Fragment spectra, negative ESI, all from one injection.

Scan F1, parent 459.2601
- 59.014 | 100 (C2H3O2-)
- 71.014 | 12 (C3H3O2-)
- 101.024 | 10 (C4H5O3-)
- 417.249 | 7
- 89.024 | 6 (C3H5O3-)
- 113.024 | 6 (C5H5O3-)
- 73.030 | 5 (C3H5O2-)
- 85.030 | 4 (C4H5O2-)
ID: C23H39O9-; most likely C23H40O9 as [M-H]-. No structure assigned. Confidence 0.74. Energy setting: 27.5.

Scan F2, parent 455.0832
- 135.045 | 100 (C8H7O2-)
- 179.035 | 91 (C9H7O4-)
- 237.040 | 63 (C11H9O6-)
- 149.061 | 15 (C9H9O2-)
- 93.035 | 10 (C6H5O-)
- 173.046 | 8 (C7H9O5-)
- 109.030 | 8 (C6H5O2-)
- 153.056 | 7 (C8H9O3-)
- 161.024 | 7 (C9H5O3-)
- 193.050 | 6 (C10H9O4-)
- 136.048 | 6
- 180.038 | 5
- 69.889 | 4
ID: Best ion formula, uncertain: C19H19O13-. Confidence 0.66. Energy setting: 27.5.

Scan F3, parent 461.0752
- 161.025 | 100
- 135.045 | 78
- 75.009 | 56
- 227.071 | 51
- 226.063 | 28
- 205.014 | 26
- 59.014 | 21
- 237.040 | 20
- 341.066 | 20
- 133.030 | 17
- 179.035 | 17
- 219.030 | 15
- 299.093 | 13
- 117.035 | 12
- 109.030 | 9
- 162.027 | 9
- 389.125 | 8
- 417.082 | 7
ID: Fragments with one fitting formula: 109.030 C6H5O2-, 75.009 C2H3O3-, 59.014 C2H3O2-. Energy setting: 27.5.

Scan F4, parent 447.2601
- 447.260 | 100 (C22H39O9- precursor)
- 405.249 | 54
- 243.196 | 45 (C14H27O3-)
- 59.014 | 32 (C2H3O2-)
- 387.239 | 16 (C20H35O7- (C2H4O2 lost))
- 71.014 | 13 (C3H3O2-)
- 148.053 | 11 (C9H8O2-•)
- 101.025 | 7 (C4H5O3-)
- 406.253 | 7
- 300.028 | 5
- 85.030 | 5 (C4H5O2-)
- 299.991 | 5
- 371.150 | 5
- 301.035 | 4
- 255.030 | 4
- 73.030 | 4 (C3H5O2-)
- 75.009 | 3 (C2H3O3-)
- 271.025 | 3
ID: Composition C22H39O9-; not identified further. Confidence 1.00. Energy setting: 27.5.

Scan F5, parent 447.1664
- 59.014 | 100 (C2H3O2-)
- 405.213 | 45
- 71.014 | 25 (C3H3O2-)
- 199.134 | 25 (C11H19O3-)
- 101.025 | 18 (C4H5O3-)
- 387.202 | 16
- 73.030 | 14 (C3H5O2-)
- 211.134 | 13 (C12H19O3-)
- 89.024 | 12 (C3H5O3-)
- 113.025 | 10 (C5H5O3-)
- 155.144 | 10 (C10H19O-)
- 243.066 | 10 (C14H11O4-)
- 225.150 | 9 (C13H21O3-)
- 85.030 | 8 (C4H5O2-)
- 99.009 | 8 (C4H3O3-)
- 371.151 | 8 (C21H23O6- (C2H4O3 lost))
- 75.009 | 8 (C2H3O3-)
- 300.027 | 7
ID: C23H27O9-; most likely C23H28O9 as [M-H]-. No structure assigned. Confidence 0.73. Energy setting: 27.5.

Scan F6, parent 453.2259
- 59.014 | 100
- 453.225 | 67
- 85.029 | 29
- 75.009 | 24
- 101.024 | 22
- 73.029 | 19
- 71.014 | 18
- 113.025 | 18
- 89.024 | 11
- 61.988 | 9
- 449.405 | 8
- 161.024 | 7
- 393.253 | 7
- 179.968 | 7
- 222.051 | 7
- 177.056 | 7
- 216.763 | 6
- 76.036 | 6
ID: Fragments with one fitting formula: 113.025 C5H5O3-, 101.024 C4H5O3-, 89.024 C3H5O3-, 85.029 C4H5O2-, 75.009 C2H3O3-, 73.029 C3H5O2-, 71.014 C3H3O2-, 59.014 C2H3O2-. Commonly read as 113.025 (hexuronic acid or hexose fragment), though other structures fit. Energy setting: 27.5.

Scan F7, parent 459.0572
- 339.051 | 100
- 59.014 | 72 (C2H3O2-)
- 295.061 | 40 (C17H11O5- (C4H4O7 lost))
- 229.014 | 40
- 267.066 | 29 (C16H11O4- (C5H4O8 lost))
- 109.030 | 28 (C6H5O2-)
- 147.045 | 22 (C9H7O2-)
- 159.045 | 20 (C10H7O2-)
- 277.050 | 16
- 269.082 | 13
- 75.009 | 13 (C2H3O3-)
- 340.054 | 12
- 145.029 | 9 (C9H5O2-)
- 249.056 | 8 (C16H9O3-)
- 157.030 | 8
- 293.046 | 6 (C17H9O5- (C4H6O7 lost))
- 296.064 | 4
- 221.061 | 4 (C15H9O2-)
ID: Best ion formula, uncertain: C21H15O12-. Confidence 0.82. Energy setting: 27.5.

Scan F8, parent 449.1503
- 449.150 | 100 (C19H31O8P2- precursor)
- 78.959 | 58 (O3P-)
- 80.975 | 33 (H2O3P-)
- 62.964 | 26
- 385.178 | 22
- 355.168 | 19 (C18H28O5P- (CH3O3P lost))
- 149.001 | 17 (C4H6O4P-)
- 205.160 | 9 (C14H21O-)
- 242.982 | 6
- 386.184 | 3
- 179.011 | 3 (C5H8O5P-)
- 285.127 | 3 (C14H22O4P- (C5H9O4P lost))
ID: C19H31O8P2-; most likely C19H32O8P2 as [M-H]-. No structure assigned. Confidence 0.72. Energy setting: 27.5.

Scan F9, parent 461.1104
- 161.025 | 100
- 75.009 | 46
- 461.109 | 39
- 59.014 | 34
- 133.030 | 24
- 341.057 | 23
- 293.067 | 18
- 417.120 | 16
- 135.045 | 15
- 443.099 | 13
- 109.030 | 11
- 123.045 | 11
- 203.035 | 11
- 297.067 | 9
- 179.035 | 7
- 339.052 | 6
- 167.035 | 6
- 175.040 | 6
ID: Fragments with one fitting formula: 123.045 C7H7O2-, 109.030 C6H5O2-, 75.009 C2H3O3-, 59.014 C2H3O2-. Energy setting: 27.5.

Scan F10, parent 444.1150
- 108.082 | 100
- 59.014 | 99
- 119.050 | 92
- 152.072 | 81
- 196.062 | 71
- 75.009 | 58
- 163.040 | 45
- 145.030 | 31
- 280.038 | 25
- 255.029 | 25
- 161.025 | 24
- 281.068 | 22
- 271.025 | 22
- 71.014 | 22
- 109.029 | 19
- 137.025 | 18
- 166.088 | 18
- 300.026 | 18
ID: Fragments with one fitting formula: 152.072 C8H10NO2-, 119.050 C8H7O-, 109.029 C6H5O2-, 108.082 C7H10N-, 75.009 C2H3O3-, 71.014 C3H3O2-, 59.014 C2H3O2-. Energy setting: 27.5.

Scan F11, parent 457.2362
- 152.996 | 100 (C3H6O5P-)
- 78.959 | 54 (O3P-)
- 96.970 | 7 (H2O4P-)
- 171.007 | 5 (C3H8O6P-)
ID: A weak lead: LPA 20:4, C23H39O7P, [M-H]-. Confidence 0.60. Energy setting: 27.5.

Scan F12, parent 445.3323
- 445.332 | 100 (C28H45O4- precursor)
- 203.072 | 13 (C12H11O3-)
- 218.095 | 13 (C13H14O3-•)
- 165.056 | 8 (C9H9O3-)
- 152.048 | 6 (C8H8O3-•)
- 177.056 | 3 (C10H9O3-)
- 217.087 | 3 (C13H13O3-)
- 430.307 | 3
- 202.063 | 3
- 427.323 | 3 (C28H43O3- (H2O lost))
- 189.056 | 2 (C11H9O3-)
- 137.061 | 2 (C8H9O2-)
- 178.064 | 1 (C10H10O3-•)
- 185.061 | 1 (C12H9O2-)
- 204.077 | 1
- 163.040 | 1 (C9H7O3-)
- 188.047 | 1
- 199.077 | 1 (C13H11O2-)
ID: Best ion formula, uncertain: C28H45O4-. Confidence 0.61. Energy setting: 27.5.

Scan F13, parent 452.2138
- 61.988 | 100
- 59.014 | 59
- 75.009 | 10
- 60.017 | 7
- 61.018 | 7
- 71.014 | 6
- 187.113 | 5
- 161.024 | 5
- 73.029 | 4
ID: Ranked ion formulas (unconfirmed): C19H34NO11- 0.89. If C19H34NO11-: main product ions: 187.113 C13H15O-, 161.024 C9H5O3-, 75.009 C2H3O3-, 73.029 C3H5O2-, 71.014 C3H3O2-, 59.014 C2H3O2-. Energy setting: 27.5.

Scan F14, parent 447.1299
- 243.066 | 100 (C14H11O4-)
- 228.043 | 99 (C13H8O4-•)
- 227.035 | 63 (C13H7O4-)
- 242.059 | 37 (C14H10O4-•)
- 199.040 | 27 (C12H7O3-)
- 59.014 | 21 (C2H3O2-)
- 139.055 | 14 (C11H7-)
- 71.014 | 11 (C3H3O2-)
- 229.047 | 9
- 244.070 | 8
- 315.181 | 7
- 371.150 | 6
- 101.024 | 6 (C4H5O3-)
- 161.046 | 6 (C6H9O5-)
- 300.027 | 6
- 211.134 | 5
- 183.045 | 5 (C12H7O2-)
- 85.030 | 5 (C4H5O2-)
ID: C22H23O10-; most likely C22H24O10 as [M-H]-. No structure assigned. Confidence 0.86. Energy setting: 27.5.

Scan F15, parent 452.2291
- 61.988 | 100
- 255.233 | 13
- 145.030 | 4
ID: Ranked ion formulas (unconfirmed): C23H34NO8- 0.87. Energy setting: 27.5.

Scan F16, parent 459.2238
- 223.134 | 100 (C13H19O3-)
- 253.093 | 31 (C9H17O8-)
- 59.014 | 15 (C2H3O2-)
- 205.123 | 10 (C13H17O2-)
- 195.139 | 9 (C12H19O2-)
- 71.014 | 8 (C3H3O2-)
- 101.025 | 8 (C4H5O3-)
- 224.137 | 8
- 89.025 | 8 (C3H5O3-)
- 459.224 | 5 (C22H35O10- precursor)
- 113.025 | 4 (C5H5O3-)
ID: C22H35O10-; most likely C22H36O10 as [M-H]-. No structure assigned. Confidence 0.86. Energy setting: 27.5.

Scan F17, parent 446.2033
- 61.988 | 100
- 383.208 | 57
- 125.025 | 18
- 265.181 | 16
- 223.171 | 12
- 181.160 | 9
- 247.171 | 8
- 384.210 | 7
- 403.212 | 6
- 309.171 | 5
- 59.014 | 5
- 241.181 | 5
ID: Fragments with one fitting formula: 125.025 C6H5O3-, 59.014 C2H3O2-. Energy setting: 27.5.

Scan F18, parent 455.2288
- 125.025 | 100 (C6H5O3-)
- 455.229 | 32 (C23H35O9- precursor)
- 57.035 | 17 (C3H5O-)
- 381.192 | 11
- 83.014 | 8 (C4H3O2-)
- 291.197 | 8 (C18H27O3- (C5H8O6 lost))
- 337.202 | 7 (C19H29O5- (C4H6O4 lost))
- 59.014 | 5 (C2H3O2-)
- 253.181 | 5 (C15H25O3-)
- 411.237 | 5
- 81.035 | 4 (C5H5O-)
ID: Best ion formula, uncertain: C23H35O9-. Confidence 0.86. Energy setting: 27.5.

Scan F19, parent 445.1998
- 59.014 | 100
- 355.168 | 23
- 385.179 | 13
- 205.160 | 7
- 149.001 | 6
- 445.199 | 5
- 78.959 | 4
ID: Precursor loses C2H4O2 to 385.179. Fragments with one fitting formula: 59.014 C2H3O2-. Energy setting: 27.5.

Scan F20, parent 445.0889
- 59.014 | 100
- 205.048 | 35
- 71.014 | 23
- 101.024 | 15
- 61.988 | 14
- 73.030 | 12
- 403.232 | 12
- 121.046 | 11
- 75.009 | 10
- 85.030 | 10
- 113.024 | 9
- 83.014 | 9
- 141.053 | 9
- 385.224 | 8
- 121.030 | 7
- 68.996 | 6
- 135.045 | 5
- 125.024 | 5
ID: Fragments with one fitting formula: 125.024 C6H5O3-, 121.030 C7H5O2-, 101.024 C4H5O3-, 85.030 C4H5O2-, 83.014 C4H3O2-, 75.009 C2H3O3-, 73.030 C3H5O2-, 71.014 C3H3O2-, 59.014 C2H3O2-. Energy setting: 27.5.

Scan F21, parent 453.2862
- 59.014 | 100 (C2H3O2-)
- 319.228 | 7 (C20H31O3- (C5H10O4 lost))
- 301.217 | 6 (C20H29O2- (C5H12O5 lost))
ID: Best ion formula, uncertain: C25H41O7-. Confidence 0.73. Energy setting: 27.5.

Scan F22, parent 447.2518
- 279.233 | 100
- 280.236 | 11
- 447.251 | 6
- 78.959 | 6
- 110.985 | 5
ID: Composition C22H40O7P-; not identified further. Energy setting: 27.5.

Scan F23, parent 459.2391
- 361.166 | 100 (C20H25O6- (C6H10O lost))
- 459.238 | 65 (C26H35O7- precursor)
- 317.175 | 29
- 231.176 | 26 (C16H23O-)
- 273.186 | 19 (C18H25O2- (C8H10O5 lost))
- 275.165 | 18
- 415.206 | 16
- 109.029 | 14 (C6H5O2-)
- 362.169 | 12
- 191.144 | 11 (C13H19O-)
- 295.061 | 10
- 233.154 | 10 (C15H21O2-)
- 185.025 | 9
- 59.014 | 8 (C2H3O2-)
- 167.144 | 8 (C11H19O-)
- 95.050 | 7 (C6H7O-)
- 319.155 | 7
- 83.014 | 7 (C4H3O2-)
ID: C26H35O7-; most likely C26H36O7 as [M-H]-. No structure assigned. Confidence 0.89. Energy setting: 27.5.

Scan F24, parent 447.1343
- 447.134 | 100 (C19H29O8P2- precursor)
- 78.959 | 37 (O3P-)
- 149.001 | 20 (C4H6O4P-)
- 179.012 | 3 (C5H8O5P-)
- 431.103 | 2
- 96.969 | 2 (H2O4P-)
- 205.159 | 2 (C14H21O-)
- 158.925 | 1
ID: Best ion formula, uncertain: C19H29O8P2-. Confidence 0.57. Energy setting: 27.5.
Chance of each structure for C19H30O8P2 [M-H]-: CC(C)(C)c1ccc(OP2(=O)OCC3(COP(=O)(O)OC3)CO2)c(C(C)(C)C)c1 (0.47) | other (0.53)

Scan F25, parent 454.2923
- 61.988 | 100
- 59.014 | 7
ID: Fragments with one fitting formula: 59.014 C2H3O2-. Ranked ion formulas (unconfirmed): C23H40N3O6- 0.83. Energy setting: 27.5.

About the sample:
Organism listed for the study: Nephrolepis auriculata
Mass spectrometer: Q Exactive
Dataset: Reference metabolome of Nephrolepis auriculata, several tissues, redundant spectra removed
